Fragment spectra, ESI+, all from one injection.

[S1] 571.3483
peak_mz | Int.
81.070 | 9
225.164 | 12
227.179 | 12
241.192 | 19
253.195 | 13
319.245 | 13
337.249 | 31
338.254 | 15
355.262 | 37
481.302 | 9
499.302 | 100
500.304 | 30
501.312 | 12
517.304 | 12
Tentative composition C30H51O10+. The call may need more than this one scan. RT = 3.9 min

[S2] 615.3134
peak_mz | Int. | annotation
122.028 | 22 | C3H8NO2S+
151.983 | 33 | 
160.121 | 22 | 
241.027 | 75 | C9H9N2O4S+
243.024 | 27 | 
321.258 | 30 | 
339.266 | 33 | C24H35O+
340.273 | 23 | 
460.308 | 23 | 
579.294 | 100 | C30H47N2O5S2+
580.294 | 43 | 
581.298 | 23 | 
597.313 | 27 | 
598.299 | 35 | 
C30H51N2O7S2+; most likely C30H50N2O7S2 as [M+H]+. No structure assigned. Class: Steroids and steroid derivatives. A better scan would help confirm this. RT = 4.2 min.
Chance of each structure for C30H50N2O7S2 [M+H]+: CC(CCC(=O)NC(CSSCC(N)C(=O)O)C(=O)O)C1CCC2C3CCC4CC(O)CCC4(C)C3CC(O)C12C (in silico) (0.19); other (0.81)

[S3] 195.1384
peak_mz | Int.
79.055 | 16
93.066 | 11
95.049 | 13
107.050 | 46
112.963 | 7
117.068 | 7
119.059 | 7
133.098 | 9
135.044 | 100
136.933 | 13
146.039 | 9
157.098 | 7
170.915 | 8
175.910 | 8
Tentative composition C12H19O2+. Much of the strong signal is not assigned to this ion. RT = 4.1 min

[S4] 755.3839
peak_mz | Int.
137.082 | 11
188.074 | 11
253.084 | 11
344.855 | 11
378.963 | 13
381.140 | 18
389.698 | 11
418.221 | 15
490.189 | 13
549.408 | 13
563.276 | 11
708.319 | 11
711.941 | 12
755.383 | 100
Tentative composition C36H60NaO15+. This ion alone may not settle the call. RT = 3.6 min

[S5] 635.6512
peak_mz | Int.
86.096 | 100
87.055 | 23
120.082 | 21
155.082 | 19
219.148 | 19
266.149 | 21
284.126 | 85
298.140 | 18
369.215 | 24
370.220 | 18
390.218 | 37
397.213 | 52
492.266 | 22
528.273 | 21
Low-mass fragments fit 87.055 C3H7N2O+, 86.096 C5H12N+. Often a marker: 86.096 (leucine or isoleucine immonium); isomers are possible. No confident formula. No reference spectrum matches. RT = 2.8 min

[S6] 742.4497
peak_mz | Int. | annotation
183.148 | 75 | 
211.144 | 100 | C11H19N2O2+
212.147 | 31 | 
217.138 | 23 | 
302.149 | 31 | C16H20N3O3+
324.229 | 57 | C17H30N3O3+
370.211 | 29 | 
399.209 | 23 | C31H27+
441.310 | 64 | C27H41N2O3+
442.310 | 38 | 
484.297 | 40 | C33H40O3+•
512.285 | 44 | 
625.376 | 32 | 
742.451 | 29 | C38H60N7O8+ precursor
[M+H]+ of C38H59N7O8; a weak lead is CCC(C)C(NC(=O)C(NC(=O)C1CCCN1C(=O)C(Cc1ccccc1)NC(=O)C1CCCN1C(=O)CN)C(C)CC)C(=O)NC(C(=O)O)C(C)C or something close to it. Class: Polypeptides. RT = 3.3 min.
Chance of each structure for C38H59N7O8 [M+H]+: CCC(C)C(NC(=O)C(NC(=O)C1CCCN1C(=O)C(Cc1ccccc1)NC(=O)C1CCCN1C(=O)CN)C(C)CC)C(=O)NC(C(=O)O)C(C)C (0.42); CCC(C)C(NC(=O)C1CCCN1C(=O)C(Cc1ccccc1)NC(=O)C1CCCN1C(=O)CN)C(=O)NC(CC(C)C)C(=O)NC(C(=O)O)C(C)C (0.12); other (0.46)

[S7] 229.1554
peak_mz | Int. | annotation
86.096 | 95 | C5H12N+
97.066 | 10 | C6H9O+
97.965 | 9 | 
100.931 | 9 | 
116.070 | 100 | C5H10NO2+
117.072 | 17 | 
121.047 | 9 | 
124.113 | 8 | C8H14N+
132.958 | 8 | 
141.102 | 25 | C7H13N2O+
141.966 | 9 | 
163.940 | 16 | 
180.892 | 12 | 
186.932 | 9 | 
[M+H]+ of C11H20N2O3; a weak lead is H-Ile-Pro-OH, CCC(C)C(N)C(=O)N1CCCC1C(=O)O or something close to it. Class: Carboxylic acids and derivatives. RT = 2.0 min.
Chance of each structure for C11H20N2O3 [M+H]+: H-Ile-Pro-OH, CCC(C)C(N)C(=O)N1CCCC1C(=O)O (0.23); Leucylproline, CC(C)CC(N)C(=O)N1CCCC1C(=O)O (0.12); other (0.65)

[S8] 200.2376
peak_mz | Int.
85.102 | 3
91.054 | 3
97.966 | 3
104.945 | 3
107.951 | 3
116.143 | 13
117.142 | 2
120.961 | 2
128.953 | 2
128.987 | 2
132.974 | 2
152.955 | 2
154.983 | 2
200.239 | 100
Tentative composition C13H30N+. RT = 3.8 min

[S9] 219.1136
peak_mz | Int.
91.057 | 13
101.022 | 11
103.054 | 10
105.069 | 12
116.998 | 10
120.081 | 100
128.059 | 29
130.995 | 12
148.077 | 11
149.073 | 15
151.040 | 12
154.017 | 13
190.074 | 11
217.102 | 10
Tentative composition C12H15N2O2+. RT = 2.6 min

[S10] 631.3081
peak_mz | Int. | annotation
195.027 | 29 | 
241.034 | 87 | 
241.192 | 17 | C13H25N2O2+
319.237 | 62 | C19H31N2O2+
335.239 | 23 | C21H35OS+
337.255 | 100 | C21H37OS+
338.254 | 29 | C16H36NO6+
577.274 | 73 | C30H45N2O5S2+
578.280 | 93 | C27H48NO8S2+
579.270 | 14 | C30H45NO6S2+•
580.269 | 16 | 
596.284 | 20 | 
613.305 | 20 | 
631.305 | 61 | C30H51N2O8S2+ precursor
C30H51N2O8S2+; most likely C30H50N2O8S2 as [M+H]+. No structure assigned. Class: Steroids and steroid derivatives. A better scan would help confirm this. RT = 3.6 min.
Chance of each structure for C30H50N2O8S2 [M+H]+: CC(CCC(=O)NC(CSSCC(N)C(=O)O)C(=O)O)C1CCC2C3C(O)CC4CC(O)CCC4(C)C3CC(O)C12C (in silico) (0.19); other (0.81)

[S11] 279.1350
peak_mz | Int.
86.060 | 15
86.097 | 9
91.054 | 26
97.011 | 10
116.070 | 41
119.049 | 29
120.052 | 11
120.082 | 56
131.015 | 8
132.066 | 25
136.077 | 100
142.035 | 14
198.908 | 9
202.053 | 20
C14H19N2O4+; most likely C14H18N2O4 as [M+H]+. No structure assigned. RT = 1.6 min

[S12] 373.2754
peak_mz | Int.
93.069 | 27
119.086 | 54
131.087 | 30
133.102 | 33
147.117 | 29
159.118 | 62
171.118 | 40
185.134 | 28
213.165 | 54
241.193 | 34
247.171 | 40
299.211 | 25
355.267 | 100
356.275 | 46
Tentative composition C24H37O3+. RT = 4.0 min

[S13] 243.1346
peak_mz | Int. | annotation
84.044 | 71 | C4H6NO+
86.096 | 100 | C5H12N+
91.054 | 12 | C7H7+
98.059 | 13 | C5H8NO+
103.054 | 22 | C8H7+
114.053 | 9 | 
120.083 | 10 | 
130.066 | 36 | C9H8N+
166.099 | 9 | 
175.087 | 9 | C10H11N2O+
180.047 | 11 | 
197.130 | 22 | 
200.128 | 10 | C10H18NO3+
201.136 | 9 | 
C11H19N2O4+; most likely C11H18N2O4 as [M+H]+. No structure assigned. Class: Carboxylic acids and derivatives. RT = 2.4 min

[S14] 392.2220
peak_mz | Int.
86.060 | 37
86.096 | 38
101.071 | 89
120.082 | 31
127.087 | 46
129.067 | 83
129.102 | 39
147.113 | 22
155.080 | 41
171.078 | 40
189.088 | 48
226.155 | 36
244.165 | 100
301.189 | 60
Low-mass fragments fit 127.087 C6H11N2O+, 101.071 C4H9N2O+, 86.096 C5H12N+, 86.060 C4H8NO+. Often a marker: 86.096 (leucine or isoleucine immonium); isomers are possible. No confident formula. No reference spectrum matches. RT = 2.3 min

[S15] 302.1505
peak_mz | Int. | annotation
86.096 | 11 | C5H12N+
114.055 | 13 | C5H8NO2+
116.069 | 7 | 
125.072 | 6 | C6H9N2O+
130.064 | 11 | 
132.081 | 23 | C9H10N+
142.068 | 4 | 
144.079 | 7 | 
159.092 | 100 | C10H11N2+
160.095 | 10 | 
170.060 | 14 | C11H8NO+
172.073 | 5 | 
285.128 | 4 | 
298.072 | 3 | 
Likely trp-pro, NC(Cc1c[nH]c2ccccc12)C(=O)N1CCCC1C(=O)O or a close isomer (C16H19N3O3, [M+H]+). RT = 2.5 min.
Chance of each structure for C16H19N3O3 [M+H]+: trp-pro, NC(Cc1c[nH]c2ccccc12)C(=O)N1CCCC1C(=O)O (0.82); other (0.18)

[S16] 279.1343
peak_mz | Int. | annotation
84.043 | 6 | C4H6NO+
84.081 | 7 | C5H10N+
91.054 | 18 | C7H7+
103.054 | 8 | C8H7+
115.086 | 6 | C5H11N2O+
116.070 | 34 | C5H10NO2+
119.049 | 22 | C8H7O+
120.081 | 27 | C8H10N+
130.032 | 7 | 
132.066 | 11 | C5H10NO3+
136.076 | 100 | C8H10NO+
137.077 | 6 | 
142.031 | 10 | 
156.073 | 5 | 
[M+H]+ of C14H18N2O4; a weak lead is tyrosyl-proline, NC(Cc1ccc(O)cc1)C(=O)N1CCCC1C(=O)O or something close to it. Class: Carboxylic acids and derivatives. RT = 1.6 min.
Chance of each structure for C14H18N2O4 [M+H]+: tyrosyl-proline, NC(Cc1ccc(O)cc1)C(=O)N1CCCC1C(=O)O (0.63); NC(Cc1ccccc1)C(=O)N1CC(O)CC1C(=O)O (0.04); other (0.33)

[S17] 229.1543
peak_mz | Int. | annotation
84.043 | 52 | 
86.096 | 85 | C5H12N+
104.948 | 9 | 
113.107 | 14 | C6H13N2+
116.071 | 100 | C5H10NO2+
117.072 | 16 | 
136.952 | 12 | 
138.091 | 27 | C8H12NO+
141.101 | 12 | 
143.997 | 9 | 
163.944 | 12 | 
183.118 | 20 | 
186.016 | 11 | 
203.943 | 9 | 
C11H21N2O3+; most likely C11H20N2O3 as [M+H]+. No structure assigned. Class: Carboxylic acids and derivatives. RT = 2.1 min.
Chance of each structure for C11H20N2O3 [M+H]+: H-Ile-Pro-OH, CCC(C)C(N)C(=O)N1CCCC1C(=O)O (0.17); Leucylproline, CC(C)CC(N)C(=O)N1CCCC1C(=O)O (0.04); other (0.79)

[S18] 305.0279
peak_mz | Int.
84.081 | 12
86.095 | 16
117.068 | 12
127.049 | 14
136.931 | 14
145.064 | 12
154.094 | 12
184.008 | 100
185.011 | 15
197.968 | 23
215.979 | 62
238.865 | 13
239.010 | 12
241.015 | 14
Ion formula C10H13N2O5S2+; adduct and structure open. A better scan would help confirm this. RT = 1.9 min

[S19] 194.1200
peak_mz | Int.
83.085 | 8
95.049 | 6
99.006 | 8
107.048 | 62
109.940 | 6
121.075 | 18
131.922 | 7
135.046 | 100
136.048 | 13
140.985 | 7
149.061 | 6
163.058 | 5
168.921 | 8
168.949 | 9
Precursor loses C3H9N to 135.046. No confident formula. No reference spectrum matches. RT = 4.3 min

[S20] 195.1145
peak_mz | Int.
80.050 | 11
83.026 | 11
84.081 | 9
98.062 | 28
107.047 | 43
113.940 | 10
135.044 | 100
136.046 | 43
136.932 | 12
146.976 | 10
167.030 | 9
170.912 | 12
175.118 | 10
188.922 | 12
Low-mass fragments fit 84.081 C5H10N+, 80.050 C5H6N+. No confident formula. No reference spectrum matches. RT = 2.2 min

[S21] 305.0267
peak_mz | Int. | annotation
155.975 | 7 | 
165.996 | 27 | C7H4NO2S+
167.002 | 6 | 
173.985 | 14 | C5H4NO4S+
183.006 | 6 | C3H7N2O5S+
184.008 | 100 | 
185.012 | 8 | 
197.967 | 10 | C7H4NO2S2+
199.964 | 6 | 
200.108 | 7 | 
215.979 | 81 | C7H6NO3S2+
216.977 | 9 | 
217.133 | 7 | 
245.129 | 14 | 
C10H13N2O5S2+; most likely C10H12N2O5S2 as [M+H]+. No structure assigned. Class: Carboxylic acids and derivatives. RT = 2.0 min.
Chance of each structure for C10H12N2O5S2 [M+H]+: NC(CSCCC(=O)c1nc(C(=O)O)cs1)C(=O)O (in silico) (0.22); other (0.78)

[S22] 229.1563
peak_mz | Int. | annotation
82.066 | 7 | C5H8N+
84.046 | 9 | 
85.041 | 13 | 
86.096 | 64 | C5H12N+
113.107 | 17 | C6H13N2+
116.071 | 100 | C5H10NO2+
120.945 | 6 | 
121.062 | 8 | 
127.083 | 7 | 
133.913 | 6 | 
141.101 | 11 | 
183.114 | 7 | 
189.913 | 8 | 
208.942 | 7 | 
C11H21N2O3+; most likely C11H20N2O3 as [M+H]+. No structure assigned. A better scan would help confirm this. RT = 2.0 min.
Chance of each structure for C11H20N2O3 [M+H]+: H-Ile-Pro-OH, CCC(C)C(N)C(=O)N1CCCC1C(=O)O (0.10); Leucylproline, CC(C)CC(N)C(=O)N1CCCC1C(=O)O (0.05); other (0.85)

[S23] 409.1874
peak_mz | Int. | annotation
118.063 | 6 | 
145.070 | 5 | 
146.060 | 31 | C9H8NO+
147.068 | 6 | 
188.071 | 100 | C11H10NO2+
189.072 | 15 | 
205.095 | 5 | 
206.099 | 6 | 
320.125 | 5 | 
322.155 | 5 | C19H20N3O2+
336.162 | 5 | 
337.208 | 5 | 
348.399 | 5 | 
393.184 | 4 | 
C22H25N4O4+; most likely C22H24N4O4 as [M+H]+. No structure assigned. RT = 2.1 min

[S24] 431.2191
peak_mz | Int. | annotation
105.032 | 10 | 
150.055 | 100 | C8H8NO2+
151.076 | 9 | 
184.063 | 10 | C11H8N2O+•
238.858 | 8 | 
238.924 | 11 | 
275.034 | 11 | 
292.035 | 9 | 
294.944 | 13 | 
306.898 | 9 | 
331.823 | 9 | 
356.882 | 9 | 
358.853 | 13 | 
366.998 | 10 | 
Tentative composition C23H31N2O6+. A better scan would help confirm this. RT = 4.2 min

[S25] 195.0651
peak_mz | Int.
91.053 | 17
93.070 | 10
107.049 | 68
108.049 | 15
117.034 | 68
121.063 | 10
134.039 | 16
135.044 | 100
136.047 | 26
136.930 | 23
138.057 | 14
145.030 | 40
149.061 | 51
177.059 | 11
Ion formula C10H11O4+; adduct and structure open. RT = 2.8 min

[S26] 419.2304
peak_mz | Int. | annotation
102.053 | 7 | 
110.071 | 7 | C5H8N3+
116.073 | 9 | 
120.080 | 17 | C8H10N+
127.086 | 50 | C6H11N2O+
155.081 | 33 | C7H11N2O2+
183.110 | 5 | 
195.075 | 10 | 
217.133 | 15 | C13H17N2O+
241.009 | 5 | 
263.141 | 100 | 
264.143 | 6 | 
320.165 | 19 | C19H20N4O+•
360.162 | 6 | 
C21H31N4O5+; most likely C21H30N4O5 as [M+H]+. No structure assigned. RT = 2.6 min.
Chance of each structure for C21H30N4O5 [M+H]+: CC(C)C(N)C(=O)NCC(=O)N1CCCC1C(=O)NC(Cc1ccccc1)C(=O)O (in silico) (0.22); other (0.78)

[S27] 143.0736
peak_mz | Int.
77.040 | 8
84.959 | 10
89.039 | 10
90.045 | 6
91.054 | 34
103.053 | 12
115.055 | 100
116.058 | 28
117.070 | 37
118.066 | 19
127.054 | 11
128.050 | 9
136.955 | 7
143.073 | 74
Low-mass fragments fit 128.050 C9H6N+, 127.054 C10H7+, 115.055 C9H7+, 89.039 C7H5+. No confident formula. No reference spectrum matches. RT = 2.1 min

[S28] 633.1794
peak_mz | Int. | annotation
85.029 | 2 | C4H5O2+
153.019 | 9 | C7H5O4+
177.054 | 2 | C10H9O3+
303.087 | 16 | C16H15O6+
325.071 | 4 | C18H13O6+
331.100 | 15 | C12H20NaO9+
332.108 | 3 | 
337.054 | 3 | 
377.052 | 3 | 
395.069 | 3 | 
483.112 | 5 | 
484.115 | 2 | 
487.123 | 3 | 
633.179 | 100 | C28H34NaO15+ precursor
Likely Hesperidin, COc1ccc(C2CC(=O)c3c(O)cc(OC4OC(COC5OC(C)C(O)C(O)C5O)C(O)C(O)C4O)cc3O2)cc1O or a close isomer (C28H34O15, [M+Na]+). Class: Flavonoids. RT = 2.9 min.
Chance of each structure for C28H34O15 [M+Na]+: Hesperidin, COc1ccc(C2CC(=O)c3c(O)cc(OC4OC(COC5OC(C)C(O)C(O)C5O)C(O)C(O)C4O)cc3O2)cc1O (0.30); Neohesperidin, COc1ccc(C2CC(=O)c3c(O)cc(OC4OC(CO)C(O)C(O)C4OC4OC(C)C(O)C(O)C4O)cc3O2)cc1O (0.10); COc1cc(C2CC(=O)c3c(O)cc(OC4OC(CO)C(O)C(O)C4OC4OC(C)C(O)C(O)C4O)cc3O2)ccc1O (0.04); other (0.56)

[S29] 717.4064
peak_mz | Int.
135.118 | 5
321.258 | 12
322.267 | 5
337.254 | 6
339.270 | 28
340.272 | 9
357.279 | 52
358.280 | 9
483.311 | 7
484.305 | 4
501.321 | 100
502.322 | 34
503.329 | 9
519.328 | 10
C36H61O14+; most likely C36H60O14 as [M+H]+. No structure assigned. RT = 4.4 min

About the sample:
Species: Bifidobacterium longum
Mass spectrometer: maXis
This injection: material: bacterial culture; extract: methanol; time: 72 h anaerobic incubation; method: polar C18 reverse phase, positive ESI, maXis Q-ToF; strain: Bifidobacterium longum subsp. longum 2_2B; medium: fecal culture medium with bile salts
Project: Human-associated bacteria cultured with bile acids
